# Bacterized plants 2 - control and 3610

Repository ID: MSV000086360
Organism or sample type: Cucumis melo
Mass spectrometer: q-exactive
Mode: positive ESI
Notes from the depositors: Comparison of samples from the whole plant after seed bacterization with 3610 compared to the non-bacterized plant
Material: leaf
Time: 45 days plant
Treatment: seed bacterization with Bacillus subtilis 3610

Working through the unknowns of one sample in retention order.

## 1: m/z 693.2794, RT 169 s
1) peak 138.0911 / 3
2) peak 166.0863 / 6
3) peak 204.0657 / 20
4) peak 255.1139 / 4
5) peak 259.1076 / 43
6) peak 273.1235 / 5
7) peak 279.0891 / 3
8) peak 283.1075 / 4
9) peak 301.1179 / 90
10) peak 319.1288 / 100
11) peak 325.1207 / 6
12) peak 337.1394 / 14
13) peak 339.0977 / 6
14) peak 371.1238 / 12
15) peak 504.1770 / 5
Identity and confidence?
C35H41N4O11+; most likely C35H40N4O11 as [M+H]+. No structure assigned. (p = 0.70).
Peak assignments: 166.0863 = C9H12NO2+; 204.0657 = C11H10NO3+; 255.1139 = C15H15N2O2+; 259.1076 = C14H15N2O3+; 273.1235 = C15H17N2O3+; 301.1179 = C16H17N2O4+; 319.1288 = C16H19N2O5+; 337.1394 = C16H21N2O6+; 339.0977 = C18H15N2O5+; 371.1238 = C19H19N2O6+; 504.1770 = C27H26N3O7+ loss of C8H15NO4

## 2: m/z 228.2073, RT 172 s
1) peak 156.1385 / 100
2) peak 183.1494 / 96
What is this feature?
Best ion formula, uncertain: C12H26N3O+. (p = 0.59).
Peak assignments: 156.1385 = C9H18NO+ loss of C3H8N2; 183.1494 = C10H19N2O+ loss of C2H7N

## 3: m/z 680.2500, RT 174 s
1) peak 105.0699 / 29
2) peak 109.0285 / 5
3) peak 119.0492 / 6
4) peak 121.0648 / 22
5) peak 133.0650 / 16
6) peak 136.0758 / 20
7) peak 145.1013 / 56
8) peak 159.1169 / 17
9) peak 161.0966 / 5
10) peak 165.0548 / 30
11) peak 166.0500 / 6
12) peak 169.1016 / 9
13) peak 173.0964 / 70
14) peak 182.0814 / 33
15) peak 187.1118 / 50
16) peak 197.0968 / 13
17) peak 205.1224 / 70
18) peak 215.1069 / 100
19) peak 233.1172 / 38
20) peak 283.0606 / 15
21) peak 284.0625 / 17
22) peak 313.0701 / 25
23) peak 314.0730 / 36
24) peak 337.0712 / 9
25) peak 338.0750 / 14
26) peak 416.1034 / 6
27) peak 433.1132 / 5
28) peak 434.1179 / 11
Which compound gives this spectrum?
Ranked ion formulas (unconfirmed): C39H38NO10+ (94% of fragment height). Top candidate: [M+H]+ of C39H37NO10. If C39H38NO10+: main product ions: 433.1132 C21H21O10+, 337.0712 C19H13O6+, 313.0701 C17H13O6+, 283.0606 C16H11O5+, 233.1172 C14H17O3+, 215.1069 C14H15O2+, 205.1224 C13H17O2+, 197.0968 C14H13O+, 187.1118 C13H15O+, 182.0814 C9H12NO3+, 173.0964 C12H13O+, 169.1016 C13H13+, 166.0500 C8H8NO3+, 165.0548 C9H9O3+, 161.0966 C11H13O+, 159.1169 C12H15+, 145.1013 C11H13+, 136.0758 C8H10NO+, 133.0650 C9H9O+, 121.0648 C8H9O+, 119.0492 C8H7O+, 109.0285 C6H5O2+, 105.0699 C8H9+. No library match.

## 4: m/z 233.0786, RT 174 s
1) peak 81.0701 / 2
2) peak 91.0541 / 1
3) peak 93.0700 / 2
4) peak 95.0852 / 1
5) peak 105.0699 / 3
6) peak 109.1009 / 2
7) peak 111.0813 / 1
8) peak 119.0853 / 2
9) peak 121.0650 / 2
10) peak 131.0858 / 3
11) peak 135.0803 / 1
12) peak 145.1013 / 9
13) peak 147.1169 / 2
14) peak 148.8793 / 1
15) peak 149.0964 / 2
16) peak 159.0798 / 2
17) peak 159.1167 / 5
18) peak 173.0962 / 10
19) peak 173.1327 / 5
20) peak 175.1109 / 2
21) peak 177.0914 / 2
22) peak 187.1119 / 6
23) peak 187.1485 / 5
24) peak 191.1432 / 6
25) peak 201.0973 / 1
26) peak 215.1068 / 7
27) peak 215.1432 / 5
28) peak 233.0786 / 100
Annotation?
Best ion formula, uncertain: C11H14NaO4+.

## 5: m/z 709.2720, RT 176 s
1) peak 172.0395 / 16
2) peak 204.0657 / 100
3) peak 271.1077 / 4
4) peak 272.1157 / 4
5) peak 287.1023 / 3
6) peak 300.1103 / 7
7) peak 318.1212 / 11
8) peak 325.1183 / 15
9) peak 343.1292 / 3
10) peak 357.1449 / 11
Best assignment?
Best ion formula, uncertain: C35H41N4O12+. (p = 0.58).
Ranked candidates for C35H40N4O12 [M+H]+: COC(=O)C1C(=O)c2c([nH]c(Cc3[nH]c(C=O)c(C)c3CCO)c2C)C1c1[nH]c(CC2NC(=O)C(C(O)CO)=C2C(=O)O)c(C)c1CCC(=O)O (in silico): 0.12; none of these: 0.88
Peak assignments: 172.0395 = C10H6NO2+; 204.0657 = C11H10NO3+; 318.1212 = C16H18N2O5+•; 325.1183 = C18H17N2O4+; 357.1449 = C19H21N2O5+

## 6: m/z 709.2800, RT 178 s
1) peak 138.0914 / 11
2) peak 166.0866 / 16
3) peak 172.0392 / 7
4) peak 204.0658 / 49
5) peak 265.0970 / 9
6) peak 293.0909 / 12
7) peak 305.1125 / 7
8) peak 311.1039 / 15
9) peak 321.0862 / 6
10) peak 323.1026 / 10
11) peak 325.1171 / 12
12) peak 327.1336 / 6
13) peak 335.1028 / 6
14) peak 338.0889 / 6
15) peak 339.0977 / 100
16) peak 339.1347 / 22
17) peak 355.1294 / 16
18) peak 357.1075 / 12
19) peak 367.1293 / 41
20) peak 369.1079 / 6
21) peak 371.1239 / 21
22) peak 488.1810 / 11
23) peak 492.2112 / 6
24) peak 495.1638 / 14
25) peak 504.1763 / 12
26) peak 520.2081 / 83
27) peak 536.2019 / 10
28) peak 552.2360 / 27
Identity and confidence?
Fragments with one fitting formula: 166.0866 C9H12NO2+, 138.0914 C8H12NO+. No confident formula. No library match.

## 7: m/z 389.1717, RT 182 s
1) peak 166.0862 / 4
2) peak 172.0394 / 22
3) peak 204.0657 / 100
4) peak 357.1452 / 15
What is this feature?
C20H25N2O6+; most likely C20H24N2O6 as [M+H]+. No structure assigned. (p = 0.74).
Peak assignments: 172.0394 = C10H6NO2+; 204.0657 = C11H10NO3+ loss of C9H15NO3; 357.1452 = C19H21N2O5+ loss of CH4O

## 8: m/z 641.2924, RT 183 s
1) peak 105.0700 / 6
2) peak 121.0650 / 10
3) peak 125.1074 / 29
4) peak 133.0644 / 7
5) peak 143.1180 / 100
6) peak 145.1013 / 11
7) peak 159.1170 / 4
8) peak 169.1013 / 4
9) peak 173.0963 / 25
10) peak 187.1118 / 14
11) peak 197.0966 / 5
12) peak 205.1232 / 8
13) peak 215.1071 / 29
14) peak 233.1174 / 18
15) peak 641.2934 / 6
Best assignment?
Fragments with one fitting formula: 145.1013 C11H13+, 143.1180 C7H15N2O+, 125.1074 C7H13N2+, 121.0650 C8H9O+, 105.0700 C8H9+. Ranked ion formulas (unconfirmed): C30H45N2O13+ (100% of fragment height). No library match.

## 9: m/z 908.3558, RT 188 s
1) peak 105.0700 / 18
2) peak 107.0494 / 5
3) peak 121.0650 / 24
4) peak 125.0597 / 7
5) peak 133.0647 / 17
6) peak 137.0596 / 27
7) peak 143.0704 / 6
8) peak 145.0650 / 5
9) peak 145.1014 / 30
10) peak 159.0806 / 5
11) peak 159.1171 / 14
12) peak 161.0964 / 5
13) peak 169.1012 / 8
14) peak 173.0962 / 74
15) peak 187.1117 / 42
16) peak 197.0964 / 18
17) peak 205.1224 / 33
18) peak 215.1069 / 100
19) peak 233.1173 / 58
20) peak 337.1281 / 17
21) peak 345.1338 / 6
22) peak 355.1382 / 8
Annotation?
Fragments with one fitting formula: 169.1012 C13H13+, 159.1171 C12H15+, 145.1014 C11H13+, 143.0704 C7H11O3+, 125.0597 C7H9O2+, 121.0650 C8H9O+, 105.0700 C8H9+. No confident formula. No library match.

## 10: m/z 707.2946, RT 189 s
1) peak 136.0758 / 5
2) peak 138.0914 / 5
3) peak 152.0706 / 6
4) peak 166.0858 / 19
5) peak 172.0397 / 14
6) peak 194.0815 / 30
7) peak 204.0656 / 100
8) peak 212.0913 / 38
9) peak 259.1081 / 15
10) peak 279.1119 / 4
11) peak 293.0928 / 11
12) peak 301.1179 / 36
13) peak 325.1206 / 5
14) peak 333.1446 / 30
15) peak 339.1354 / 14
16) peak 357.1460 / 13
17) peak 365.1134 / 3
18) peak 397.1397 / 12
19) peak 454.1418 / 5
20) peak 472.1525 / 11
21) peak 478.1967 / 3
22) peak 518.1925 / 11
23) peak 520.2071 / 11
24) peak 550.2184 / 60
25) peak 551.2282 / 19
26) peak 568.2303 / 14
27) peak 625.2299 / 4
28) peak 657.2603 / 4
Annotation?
C36H43N4O11+; most likely C36H42N4O11 as [M+H]+. No structure assigned. A better scan would help confirm this. (p = 0.71).
Peak assignments: 136.0758 = C8H10NO+; 138.0914 = C8H12NO+; 152.0706 = C8H10NO2+; 166.0858 = C9H12NO2+; 172.0397 = C10H6NO2+; 194.0815 = C10H12NO3+; 204.0656 = C11H10NO3+; 212.0913 = C10H14NO4+; 259.1081 = C14H15N2O3+; 293.0928 = C17H13N2O3+; 301.1179 = C16H17N2O4+; 333.1446 = C17H21N2O5+; 339.1354 = C19H19N2O4+; 357.1460 = C19H21N2O5+; 397.1397 = C21H21N2O6+; 472.1525 = C28H24O7+•; 518.1925 = C28H28N3O7+ loss of C8H15NO4; 520.2071 = C28H30N3O7+ loss of C8H13NO4; 550.2184 = C29H32N3O8+ loss of C7H11NO3; 551.2282 = C31H35O9+ loss of C5H8N4O2; 568.2303 = C29H34N3O9+ loss of C7H9NO2

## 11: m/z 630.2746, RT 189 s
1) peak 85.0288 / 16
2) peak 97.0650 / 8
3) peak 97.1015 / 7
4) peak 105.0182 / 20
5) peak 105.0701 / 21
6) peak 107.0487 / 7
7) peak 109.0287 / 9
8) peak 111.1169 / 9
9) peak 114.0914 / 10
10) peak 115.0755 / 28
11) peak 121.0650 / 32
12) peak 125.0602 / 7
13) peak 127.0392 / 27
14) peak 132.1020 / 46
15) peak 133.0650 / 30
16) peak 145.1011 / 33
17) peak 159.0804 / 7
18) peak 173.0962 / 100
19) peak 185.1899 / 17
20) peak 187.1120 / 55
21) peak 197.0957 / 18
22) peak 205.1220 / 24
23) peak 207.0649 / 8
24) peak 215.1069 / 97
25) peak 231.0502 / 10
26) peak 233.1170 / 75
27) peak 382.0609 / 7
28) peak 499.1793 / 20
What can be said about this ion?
Fragments with one fitting formula: 145.1011 C11H13+, 132.1020 C6H14NO2+, 127.0392 C6H7O3+, 125.0602 C7H9O2+, 121.0650 C8H9O+, 115.0755 C6H11O2+, 114.0914 C6H12NO+, 111.1169 C8H15+, 109.0287 C6H5O2+, 105.0701 C8H9+, 105.0182 C3H5O4+, 97.1015 C7H13+, 97.0650 C6H9O+, 85.0288 C4H5O2+. Ranked ion formulas (unconfirmed): C29H44NO14+ (96% of fragment height). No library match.

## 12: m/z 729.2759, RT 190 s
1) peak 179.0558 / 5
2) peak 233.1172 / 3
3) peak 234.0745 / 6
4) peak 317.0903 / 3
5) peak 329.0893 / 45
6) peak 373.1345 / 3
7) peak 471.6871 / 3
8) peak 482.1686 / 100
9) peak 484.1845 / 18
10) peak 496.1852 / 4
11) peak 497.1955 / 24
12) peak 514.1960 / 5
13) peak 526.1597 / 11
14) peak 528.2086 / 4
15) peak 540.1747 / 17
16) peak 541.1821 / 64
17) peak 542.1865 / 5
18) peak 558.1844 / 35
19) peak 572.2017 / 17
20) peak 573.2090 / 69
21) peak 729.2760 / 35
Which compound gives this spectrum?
C36H42N4NaO11+; most likely C36H42N4O11 as [M+Na]+. No structure assigned. This ion alone may not settle the call. (p = 0.70).
Peak assignments: 234.0745 = C10H13NNaO4+; 482.1686 = C26H25N3NaO5+; 484.1845 = C26H27N3NaO5+; 540.1747 = C28H27N3NaO7+ loss of C8H15NO4; 558.1844 = C28H29N3NaO8+ loss of C8H13NO3; 729.2760 = C36H42N4NaO11+ precursor

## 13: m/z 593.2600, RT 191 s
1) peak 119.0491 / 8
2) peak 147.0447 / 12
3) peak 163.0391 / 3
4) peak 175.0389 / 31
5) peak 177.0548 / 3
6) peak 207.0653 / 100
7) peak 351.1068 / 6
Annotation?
Best ion formula, uncertain: C30H41O12+. (p = 0.84).
Peak assignments: 119.0491 = C8H7O+; 147.0447 = C9H7O2+; 175.0389 = C10H7O3+; 207.0653 = C11H11O4+; 351.1068 = C17H19O8+

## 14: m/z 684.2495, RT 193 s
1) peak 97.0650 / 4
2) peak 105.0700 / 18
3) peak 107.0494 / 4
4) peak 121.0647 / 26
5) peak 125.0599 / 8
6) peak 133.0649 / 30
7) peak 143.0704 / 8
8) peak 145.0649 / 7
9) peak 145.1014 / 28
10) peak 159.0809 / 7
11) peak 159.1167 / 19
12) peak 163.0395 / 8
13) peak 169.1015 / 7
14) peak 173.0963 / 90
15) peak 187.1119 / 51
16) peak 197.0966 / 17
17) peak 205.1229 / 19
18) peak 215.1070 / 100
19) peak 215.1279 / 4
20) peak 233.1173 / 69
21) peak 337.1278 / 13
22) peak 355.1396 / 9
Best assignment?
Best ion formula, uncertain: C31H42NO16+. (p = 0.66).
Peak assignments: 105.0700 = C8H9+; 121.0647 = C8H9O+; 125.0599 = C7H9O2+; 133.0649 = C9H9O+; 143.0704 = C7H11O3+; 145.0649 = C10H9O+; 145.1014 = C11H13+; 159.0809 = C11H11O+; 159.1167 = C12H15+; 163.0395 = C9H7O3+; 169.1015 = C13H13+; 173.0963 = C12H13O+; 187.1119 = C13H15O+; 197.0966 = C14H13O+; 205.1229 = C13H17O2+; 215.1070 = C14H15O2+; 233.1173 = C14H17O3+; 337.1278 = C17H21O7+; 355.1396 = C17H23O8+

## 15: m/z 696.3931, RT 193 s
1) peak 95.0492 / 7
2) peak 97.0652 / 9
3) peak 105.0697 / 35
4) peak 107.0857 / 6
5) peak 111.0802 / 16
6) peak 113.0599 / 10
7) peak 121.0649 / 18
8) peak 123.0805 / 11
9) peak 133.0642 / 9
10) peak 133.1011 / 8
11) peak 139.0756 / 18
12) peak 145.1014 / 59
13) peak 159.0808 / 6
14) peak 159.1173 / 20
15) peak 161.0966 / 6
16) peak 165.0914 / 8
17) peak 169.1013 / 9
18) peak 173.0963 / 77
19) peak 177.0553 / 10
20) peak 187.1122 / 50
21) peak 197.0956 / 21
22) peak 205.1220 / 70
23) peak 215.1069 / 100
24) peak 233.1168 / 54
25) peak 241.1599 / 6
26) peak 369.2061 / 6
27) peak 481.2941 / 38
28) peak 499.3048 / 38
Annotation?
[M+NH4]+ of C36H54O12; probably arvenin III, CC(C)(O)C=CC(=O)C(C)(O)C1C(O)CC2(C)C3CC=C4C(CC(OC5OC(CO)C(O)C(O)C5O)C(=O)C4(C)C)C3(C)C(=O)CC12C or a near isomer. Likely class: Steroids and steroid derivatives. (p = 0.80).
Peak assignments: 95.0492 = C6H7O+; 97.0652 = C6H9O+; 105.0697 = C8H9+; 107.0857 = C8H11+; 111.0802 = C7H11O+; 113.0599 = C6H9O2+; 121.0649 = C8H9O+; 123.0805 = C8H11O+; 133.0642 = C9H9O+; 133.1011 = C10H13+; 139.0756 = C8H11O2+; 145.1014 = C11H13+; 159.0808 = C11H11O+; 159.1173 = C12H15+; 161.0966 = C11H13O+; 165.0914 = C10H13O2+; 169.1013 = C13H13+; 173.0963 = C12H13O+; 177.0553 = C10H9O3+; 187.1122 = C13H15O+; 197.0956 = C14H13O+; 205.1220 = C13H17O2+; 215.1069 = C14H15O2+; 233.1168 = C14H17O3+; 369.2061 = C23H29O4+; 499.3048 = C30H43O6+ loss of C6H15NO6
